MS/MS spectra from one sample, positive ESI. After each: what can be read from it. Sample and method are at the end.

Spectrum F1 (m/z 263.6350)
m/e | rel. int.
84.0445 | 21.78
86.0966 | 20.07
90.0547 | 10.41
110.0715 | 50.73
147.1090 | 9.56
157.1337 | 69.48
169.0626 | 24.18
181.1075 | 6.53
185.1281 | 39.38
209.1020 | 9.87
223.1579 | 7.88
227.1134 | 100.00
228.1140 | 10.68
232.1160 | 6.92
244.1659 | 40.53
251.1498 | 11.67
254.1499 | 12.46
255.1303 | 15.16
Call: No formula scored well. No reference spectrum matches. It comes off at 0.9 min.

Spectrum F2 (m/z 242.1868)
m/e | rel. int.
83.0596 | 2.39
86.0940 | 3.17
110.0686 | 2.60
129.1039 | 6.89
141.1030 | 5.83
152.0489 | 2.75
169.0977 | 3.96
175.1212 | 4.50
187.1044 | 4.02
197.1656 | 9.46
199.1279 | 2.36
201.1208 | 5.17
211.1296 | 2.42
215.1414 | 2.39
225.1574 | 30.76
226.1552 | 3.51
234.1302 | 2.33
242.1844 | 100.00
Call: Tentative composition C12H24N3O2+. A better scan would help confirm this. Confidence 0.73. It comes off at 0.9 min.
Peak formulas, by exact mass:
  83.0596: C4H7N2+
  129.1039: C6H13N2O+
  141.1030: C7H13N2O+
  169.0977: C8H13N2O2+
  175.1212: C11H15N2+
  197.1656: C11H21N2O+
  225.1574: C12H21N2O2+
  226.1552: C11H20N3O2+
  242.1844: C12H24N3O2+ (precursor)

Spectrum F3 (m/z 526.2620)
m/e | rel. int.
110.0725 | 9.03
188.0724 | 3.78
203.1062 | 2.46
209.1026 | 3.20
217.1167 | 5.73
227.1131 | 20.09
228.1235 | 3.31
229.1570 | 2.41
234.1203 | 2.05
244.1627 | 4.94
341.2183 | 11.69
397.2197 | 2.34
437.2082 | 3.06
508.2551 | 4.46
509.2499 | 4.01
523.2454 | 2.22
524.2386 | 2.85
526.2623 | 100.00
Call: [M+H]+ of C22H35N7O8; a weak lead is CC(C)CC(NC(=O)CNC(=O)C(N)CCC(=O)O)C(=O)NC(Cc1cnc[nH]1)C(=O)NC(C)C(=O)O or something close to it. Likely class: Polypeptides. A better scan would help confirm this. Confidence 0.51. It comes off at 1.0 min.
Peak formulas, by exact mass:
  188.0724: C11H10NO2+
  203.1062: C13H15O2+
  217.1167: C9H17N2O4+
  234.1203: C7H16N5O4+
  244.1627: C11H22N3O3+
  397.2197: C17H29N6O5+
  508.2551: C22H34N7O7+
  526.2623: C22H36N7O8+ (precursor)
Possible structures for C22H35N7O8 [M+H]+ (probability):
  CC(C)CC(NC(=O)CNC(=O)C(N)CCC(=O)O)C(=O)NC(Cc1cnc[nH]1)C(=O)NC(C)C(=O)O, p=22%
  CCC(C)C(NC(=O)CNC(=O)C(N)CCC(=O)O)C(=O)NC(Cc1cnc[nH]1)C(=O)NC(C)C(=O)O (in silico), p=3%
  not listed, p=75%

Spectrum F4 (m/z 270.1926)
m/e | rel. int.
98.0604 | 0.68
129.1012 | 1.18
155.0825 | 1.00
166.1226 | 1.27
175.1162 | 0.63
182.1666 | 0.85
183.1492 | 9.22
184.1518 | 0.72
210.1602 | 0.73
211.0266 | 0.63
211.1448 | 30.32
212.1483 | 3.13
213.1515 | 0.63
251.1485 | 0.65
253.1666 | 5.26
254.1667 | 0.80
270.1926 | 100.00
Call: [M+H]+ of C12H23N5O2; a weak lead is cyclo(L-Leu-Arg), CC(C)CC1NC(=O)C(CCCNC(=N)N)NC1=O or something close to it. Likely class: Carboxylic acids and derivatives. Confidence 0.51. It comes off at 1.0 min.
Peak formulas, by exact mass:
  166.1226: C10H16NO+
  183.1492: C10H19N2O+
  211.1448: C11H19N2O2+
  253.1666: C12H21N4O2+
  270.1926: C12H24N5O2+ (precursor)
Possible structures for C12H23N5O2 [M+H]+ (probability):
  cyclo(L-Leu-Arg), CC(C)CC1NC(=O)C(CCCNC(=N)N)NC1=O, p=36%
  CCC(C)C1NC(=O)C(CCCNC(=N)N)NC1=O (in silico), p=8%
  not listed, p=56%

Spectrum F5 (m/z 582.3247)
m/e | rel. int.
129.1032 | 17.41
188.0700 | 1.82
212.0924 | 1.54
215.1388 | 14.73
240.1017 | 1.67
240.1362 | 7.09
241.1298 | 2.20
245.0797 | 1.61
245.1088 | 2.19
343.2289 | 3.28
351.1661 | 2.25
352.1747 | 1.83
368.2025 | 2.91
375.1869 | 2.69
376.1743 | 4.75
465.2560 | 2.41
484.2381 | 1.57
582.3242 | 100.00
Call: Likely formula C26H43N7O8 ([M+H]+, ion C26H44N7O8+). A better scan would help confirm this. Confidence 0.79. It comes off at 1.0 min.
Peak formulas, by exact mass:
  129.1032: C6H13N2O+
  188.0700: C11H10NO2+
  215.1388: C10H19N2O3+
  351.1661: C16H23N4O5+
  484.2381: C21H34N5O8+
  582.3242: C26H44N7O8+ (precursor)
Possible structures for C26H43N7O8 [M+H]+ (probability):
  CC(C)C(NC(=O)C1CCCN1C(=O)C(CCCCN)NC(=O)C(CCC(N)=O)NC(=O)C1CCC(=O)N1)C(=O)O (in silico), p=11%
  not listed, p=89%

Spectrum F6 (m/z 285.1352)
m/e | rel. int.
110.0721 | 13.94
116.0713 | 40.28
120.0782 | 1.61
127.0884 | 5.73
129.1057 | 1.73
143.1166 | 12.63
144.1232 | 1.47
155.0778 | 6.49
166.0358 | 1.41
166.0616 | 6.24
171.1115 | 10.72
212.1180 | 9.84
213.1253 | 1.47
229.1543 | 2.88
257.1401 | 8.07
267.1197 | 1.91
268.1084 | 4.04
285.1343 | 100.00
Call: [M+H]+ of C15H16N4O2; a weak lead is CYCLO(-HIS-PHE), O=C1NC(Cc2cnc[nH]2)C(=O)NC1Cc1ccccc1 or something close to it. A better scan would help confirm this. Confidence 0.55. It comes off at 1.1 min.
Peak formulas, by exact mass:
  110.0721: C5H8N3+
  116.0713: C5H10NO2+
  166.0616: C7H8N3O2+
  212.1180: C13H14N3+
  257.1401: C14H17N4O+
  268.1084: C15H14N3O2+
  285.1343: C15H17N4O2+ (precursor)
Possible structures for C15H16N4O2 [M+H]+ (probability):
  CYCLO(-HIS-PHE), O=C1NC(Cc2cnc[nH]2)C(=O)NC1Cc1ccccc1, p=55%
  not listed, p=45%

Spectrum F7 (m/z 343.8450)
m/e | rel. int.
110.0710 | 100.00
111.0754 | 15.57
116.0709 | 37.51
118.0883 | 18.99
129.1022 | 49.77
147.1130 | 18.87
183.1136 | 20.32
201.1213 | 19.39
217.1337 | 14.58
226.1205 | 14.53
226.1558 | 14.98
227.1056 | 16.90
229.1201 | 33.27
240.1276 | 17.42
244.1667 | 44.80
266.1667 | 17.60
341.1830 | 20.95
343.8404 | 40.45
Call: By mass alone: 116.0709 C5H10NO2+. No formula scored well. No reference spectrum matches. It comes off at 1.1 min.

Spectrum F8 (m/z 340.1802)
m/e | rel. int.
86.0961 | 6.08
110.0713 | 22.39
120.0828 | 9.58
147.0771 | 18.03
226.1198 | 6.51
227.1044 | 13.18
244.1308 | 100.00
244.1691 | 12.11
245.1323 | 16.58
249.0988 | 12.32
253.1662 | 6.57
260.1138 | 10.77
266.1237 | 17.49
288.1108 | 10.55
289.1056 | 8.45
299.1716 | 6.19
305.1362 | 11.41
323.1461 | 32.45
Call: [M+H]+ of C18H21N5O2; a weak lead is Alogliptin, Cn1c(=O)cc(N2CCCC(N)C2)n(Cc2ccccc2C#N)c1=O or something close to it. A better scan would help confirm this. Confidence 0.54. It comes off at 1.1 min.
Peak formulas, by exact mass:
  86.0961: C5H12N+
  110.0713: C5H8N3+
  226.1198: C15H16NO+
  227.1044: C15H15O2+
  244.1308: C15H18NO2+
  244.1691: C16H22NO+
  260.1138: C12H14N5O2+
  305.1362: C18H17N4O+
  323.1461: C18H19N4O2+
Possible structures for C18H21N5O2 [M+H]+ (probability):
  Alogliptin, Cn1c(=O)cc(N2CCCC(N)C2)n(Cc2ccccc2C#N)c1=O, p=31%
  not listed, p=69%

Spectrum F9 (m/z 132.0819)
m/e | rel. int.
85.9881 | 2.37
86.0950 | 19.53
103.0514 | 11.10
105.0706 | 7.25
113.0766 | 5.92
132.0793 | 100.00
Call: Tentative composition C9H10N+. A better scan would help confirm this. It comes off at 1.2 min.

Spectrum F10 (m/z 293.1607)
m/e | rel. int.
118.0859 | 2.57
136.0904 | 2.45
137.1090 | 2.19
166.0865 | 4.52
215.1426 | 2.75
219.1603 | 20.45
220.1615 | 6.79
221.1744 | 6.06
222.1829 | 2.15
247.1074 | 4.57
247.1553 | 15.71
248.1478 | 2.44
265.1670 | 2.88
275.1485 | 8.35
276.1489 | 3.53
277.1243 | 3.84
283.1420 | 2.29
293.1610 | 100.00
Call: Tentative composition C14H21N4O3+. A better scan would help confirm this. Confidence 0.76. It comes off at 1.2 min.
Peak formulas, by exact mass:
  118.0859: C5H12NO2+
  137.1090: C8H13N2+
  166.0865: C9H12NO2+
  219.1603: C12H19N4+
  221.1744: C12H21N4+
  247.1074: C13H15N2O3+
  247.1553: C13H19N4O+
  265.1670: C13H21N4O2+
  275.1485: C14H19N4O2+
  293.1610: C14H21N4O3+ (precursor)

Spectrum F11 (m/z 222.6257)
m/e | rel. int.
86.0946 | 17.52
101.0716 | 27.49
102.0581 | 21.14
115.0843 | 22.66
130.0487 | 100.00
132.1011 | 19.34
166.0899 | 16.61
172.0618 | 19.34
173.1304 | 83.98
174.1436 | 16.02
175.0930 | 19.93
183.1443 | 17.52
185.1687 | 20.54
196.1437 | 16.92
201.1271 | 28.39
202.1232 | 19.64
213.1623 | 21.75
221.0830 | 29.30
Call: No formula scored well. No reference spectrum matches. It comes off at 1.2 min.

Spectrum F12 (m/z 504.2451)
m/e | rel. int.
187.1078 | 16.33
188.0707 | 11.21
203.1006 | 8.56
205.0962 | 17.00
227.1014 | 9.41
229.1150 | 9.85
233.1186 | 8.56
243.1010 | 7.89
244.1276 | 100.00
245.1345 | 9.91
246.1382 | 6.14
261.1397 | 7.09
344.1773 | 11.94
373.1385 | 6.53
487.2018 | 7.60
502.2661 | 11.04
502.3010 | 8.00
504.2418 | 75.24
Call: Likely formula C24H33N5O7 ([M+H]+, ion C24H34N5O7+). A better scan would help confirm this. Confidence 0.88. It comes off at 1.2 min.
Peak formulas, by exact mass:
  187.1078: C8H15N2O3+
  188.0707: C11H10NO2+
  205.0962: C11H13N2O2+
  227.1014: C10H15N2O4+
  229.1150: C5H17N4O6+
  233.1186: C14H17O3+
  243.1010: C15H15O3+
  245.1345: C19H17+
  261.1397: C18H17N2+
  373.1385: C19H21N2O6+
  504.2418: C24H34N5O7+ (precursor)
Possible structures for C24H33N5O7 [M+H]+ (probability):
  NC(=O)CCC(NC(=O)C1CCCN1C(=O)C(Cc1ccc(O)cc1)NC(=O)C1CCCN1)C(=O)O (in silico), p=13%
  not listed, p=87%

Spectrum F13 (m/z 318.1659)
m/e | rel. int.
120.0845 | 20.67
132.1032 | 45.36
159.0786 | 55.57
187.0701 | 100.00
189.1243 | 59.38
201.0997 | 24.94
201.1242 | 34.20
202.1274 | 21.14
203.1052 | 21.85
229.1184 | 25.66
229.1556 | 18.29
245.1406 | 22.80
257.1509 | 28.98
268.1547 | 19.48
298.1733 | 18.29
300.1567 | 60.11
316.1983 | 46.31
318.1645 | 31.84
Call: Tentative composition C13H24N3O6+. A better scan would help confirm this. Confidence 0.77. It comes off at 1.3 min.
Peak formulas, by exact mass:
  132.1032: C6H14NO2+
  187.0701: C7H11N2O4+
  189.1243: C8H17N2O3+
  201.1242: C9H17N2O3+
  229.1184: C10H17N2O4+
  229.1556: C11H21N2O3+
  245.1406: C12H21O5+
  257.1509: C12H21N2O4+
  300.1567: C13H22N3O5+
  318.1645: C13H24N3O6+ (precursor)
Possible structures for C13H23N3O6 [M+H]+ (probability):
  Glu-Gly-Ile, CCC(C)C(NC(=O)CNC(=O)C(N)CCC(=O)O)C(=O)O, p=12%
  Glu-Gly-Leu, CC(C)CC(NC(=O)CNC(=O)C(N)CCC(=O)O)C(=O)O, p=4%
  not listed, p=84%

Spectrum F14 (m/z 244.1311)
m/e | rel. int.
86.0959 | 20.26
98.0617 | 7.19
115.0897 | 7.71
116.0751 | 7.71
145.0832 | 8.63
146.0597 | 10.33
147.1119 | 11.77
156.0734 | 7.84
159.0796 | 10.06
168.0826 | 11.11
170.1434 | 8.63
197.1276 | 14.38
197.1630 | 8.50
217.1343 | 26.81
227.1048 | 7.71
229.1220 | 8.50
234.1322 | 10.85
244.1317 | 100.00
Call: Losses from the precursor: NH3 to 227.1048, C5H7NO3 to 115.0897. By mass alone: 98.0617 C5H8NO+, 86.0959 C5H12N+. Commonly read as 86.0959 (leucine or isoleucine immonium), though other structures fit. No formula scored well. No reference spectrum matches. It comes off at 1.3 min.

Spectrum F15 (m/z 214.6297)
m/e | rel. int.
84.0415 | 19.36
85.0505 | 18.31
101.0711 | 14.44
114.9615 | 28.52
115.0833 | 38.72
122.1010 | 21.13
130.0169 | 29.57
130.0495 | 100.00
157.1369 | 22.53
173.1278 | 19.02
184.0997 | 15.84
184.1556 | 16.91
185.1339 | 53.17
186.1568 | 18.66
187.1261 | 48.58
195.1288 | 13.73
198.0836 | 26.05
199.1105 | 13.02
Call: No formula scored well. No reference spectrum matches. It comes off at 1.3 min.

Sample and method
Organism or sample type: Staphylococcus epidermidis
Instrument: maXis
Preparation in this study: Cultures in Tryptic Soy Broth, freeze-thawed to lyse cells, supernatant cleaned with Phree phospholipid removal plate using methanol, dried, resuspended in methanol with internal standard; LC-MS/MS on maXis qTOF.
This injection: extract: methanol; material: bacterial culture supernatant extract; setting: healthy human skin isolate; medium: Tryptic Soy Broth
Title: Staphylococcus healthy skin isolates
